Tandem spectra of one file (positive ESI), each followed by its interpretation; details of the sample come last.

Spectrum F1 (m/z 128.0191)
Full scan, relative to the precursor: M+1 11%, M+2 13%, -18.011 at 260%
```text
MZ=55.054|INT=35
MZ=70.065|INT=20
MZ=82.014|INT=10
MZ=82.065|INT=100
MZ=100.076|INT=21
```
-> Precursor loses CH2O2 to 82.014. No formula scored well. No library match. RT = 1013 s Collision energy 50.

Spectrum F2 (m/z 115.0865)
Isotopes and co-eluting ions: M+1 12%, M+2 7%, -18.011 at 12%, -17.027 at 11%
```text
MZ=64.184|INT=3
MZ=70.065|INT=100 C4H8N+
MZ=70.752|INT=3
MZ=82.128|INT=3
MZ=115.087|INT=8 C5H11N2O+ precursor
```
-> Composition C5H11N2O+; not identified further. Likely class: Carboxylic acids and derivatives. A better scan would help confirm this. (p = 0.98). RT = 1012 s Collision energy 50.
Possible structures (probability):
3-aminopiperidin-2-one, NC1CCCNC1=O as [M+H]+ (0.31)
Ornithine, NCCCC(N)C(=O)O as [M+H-H2O]+ (0.25)
prolinamide, NC(=O)C1CCCN1 as [M+H]+ (0.06)
not listed (0.38)

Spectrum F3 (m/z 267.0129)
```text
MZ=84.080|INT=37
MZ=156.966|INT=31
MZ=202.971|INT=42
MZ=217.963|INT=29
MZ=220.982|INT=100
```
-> Reads as inorganic or metal-containing ion. (p = 0.65). RT = 1007 s Collision energy 50.

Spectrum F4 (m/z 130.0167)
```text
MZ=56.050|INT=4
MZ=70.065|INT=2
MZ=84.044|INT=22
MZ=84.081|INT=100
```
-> No formula scored well. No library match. The spectrum may be mixed. RT = 1007 s Collision energy 50.

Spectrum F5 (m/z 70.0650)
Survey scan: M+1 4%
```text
MZ=41.039|INT=1 C3H5+
MZ=43.054|INT=1 C3H7+
MZ=68.049|INT=1
MZ=70.065|INT=100 C4H8N+ precursor
```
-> Composition C4H8N+; not identified further. (p = 0.99). RT = 1008 s Collision energy 50.

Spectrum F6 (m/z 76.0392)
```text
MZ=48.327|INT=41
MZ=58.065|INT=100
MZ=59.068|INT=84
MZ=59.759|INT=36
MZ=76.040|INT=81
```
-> Tentative composition C2H6NO2+. Much of the strong signal is not assigned to this ion. RT = 1010 s Collision energy 50.

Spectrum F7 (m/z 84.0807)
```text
MZ=47.082|INT=2
MZ=52.166|INT=2
MZ=53.643|INT=2
MZ=56.049|INT=22 C3H6N+
MZ=59.451|INT=2
MZ=84.081|INT=100 C5H10N+ precursor
```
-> Likely formula C5H9N ([M+H]+, ion C5H10N+). A better scan would help confirm this. (p = 0.72). RT = 1009 s Collision energy 50.
Possible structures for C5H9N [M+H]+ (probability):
Pentanenitrile, CCCCC#N (0.14)
2-Methylbutyronitrile, CCC(C)C#N (0.06)
not listed (0.80)

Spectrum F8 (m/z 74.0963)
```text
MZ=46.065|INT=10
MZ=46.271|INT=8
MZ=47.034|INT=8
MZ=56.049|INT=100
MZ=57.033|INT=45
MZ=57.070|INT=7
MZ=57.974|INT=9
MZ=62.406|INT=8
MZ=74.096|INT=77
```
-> Tentative composition C4H12N+. The spectrum may be mixed. RT = 1008 s Collision energy 50.

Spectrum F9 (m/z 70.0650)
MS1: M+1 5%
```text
MZ=41.038|INT=1 C3H5+
MZ=43.054|INT=1 C3H7+
MZ=68.049|INT=1
MZ=70.065|INT=100 C4H8N+ precursor
```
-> Composition C4H8N+; not identified further. (p = 0.99). RT = 1013 s Collision energy 50.

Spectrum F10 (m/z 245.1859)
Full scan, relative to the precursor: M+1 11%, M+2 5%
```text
MZ=69.070|INT=9 C5H9+
MZ=70.065|INT=15 C4H8N+
MZ=84.081|INT=8 C5H10N+
MZ=86.096|INT=100 C5H12N+
MZ=120.081|INT=4 C8H10N+
```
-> Tentatively H-Leu-Ile-OH, CCC(C)C(NC(=O)C(N)CC(C)C)C(=O)O or a related isomer (C12H24N2O3, [M+H]+). Likely class: Carboxylic acids and derivatives. (p = 0.57). RT = 1011 s Collision energy 50.

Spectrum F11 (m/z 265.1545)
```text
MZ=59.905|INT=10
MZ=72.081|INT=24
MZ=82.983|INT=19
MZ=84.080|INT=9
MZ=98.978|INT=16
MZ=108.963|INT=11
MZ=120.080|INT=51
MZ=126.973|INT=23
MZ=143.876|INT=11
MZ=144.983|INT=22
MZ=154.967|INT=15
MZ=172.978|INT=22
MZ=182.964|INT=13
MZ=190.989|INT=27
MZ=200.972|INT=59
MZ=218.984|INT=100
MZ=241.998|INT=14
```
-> Likely formula C14H20N2O3 ([M+H]+, ion C14H21N2O3+). Much of the strong signal is not assigned to this ion. The spectrum may be mixed. RT = 1007 s Collision energy 50.

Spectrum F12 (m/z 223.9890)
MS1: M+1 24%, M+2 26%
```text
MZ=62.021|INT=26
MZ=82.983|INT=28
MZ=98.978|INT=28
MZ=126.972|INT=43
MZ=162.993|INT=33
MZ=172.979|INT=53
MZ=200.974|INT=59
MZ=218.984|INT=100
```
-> Reads as inorganic or metal-containing ion. (p = 0.80). RT = 1012 s Collision energy 50.

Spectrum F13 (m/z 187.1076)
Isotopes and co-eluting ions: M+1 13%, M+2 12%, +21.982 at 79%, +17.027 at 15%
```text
MZ=46.267|INT=16
MZ=70.065|INT=100 C4H8N+
MZ=81.739|INT=17
MZ=84.803|INT=16
MZ=185.275|INT=19
```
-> Likely formula C8H14N2O3 ([M+H]+, ion C8H15N2O3+). A better scan would help confirm this. (p = 0.73). RT = 1009 s Collision energy 50.

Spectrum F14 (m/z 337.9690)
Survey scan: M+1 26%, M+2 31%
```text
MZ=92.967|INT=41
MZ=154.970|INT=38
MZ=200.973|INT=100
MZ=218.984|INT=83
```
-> Reads as inorganic or metal-containing ion. A better scan would help confirm this. (p = 0.78). RT = 1007 s Collision energy 50.

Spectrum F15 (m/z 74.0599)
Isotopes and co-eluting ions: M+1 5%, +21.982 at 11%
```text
MZ=41.908|INT=8
MZ=46.065|INT=12 C2H8N+
MZ=56.049|INT=100 C3H6N+
MZ=57.033|INT=41 C3H5O+
MZ=74.060|INT=97 C3H8NO+ precursor
```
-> Likely formula C3H7NO ([M+H]+, ion C3H8NO+). (p = 0.89). RT = 1009 s Collision energy 50.
Possible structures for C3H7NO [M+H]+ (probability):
Aminoacetone, CC(=O)CN (0.39)
Propanamide, CCC(N)=O (0.09)
2-aminoprop-2-en-1-ol, C=C(N)CO (0.03)
not listed (0.49)

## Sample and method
Sample origin: Escherichia coli
MS platform: Thermo Orbitrap Exploris 240
Strain: clinical isolate
Material: culture supernatant
Treatment: untreated growth control
Time: 2 h
Run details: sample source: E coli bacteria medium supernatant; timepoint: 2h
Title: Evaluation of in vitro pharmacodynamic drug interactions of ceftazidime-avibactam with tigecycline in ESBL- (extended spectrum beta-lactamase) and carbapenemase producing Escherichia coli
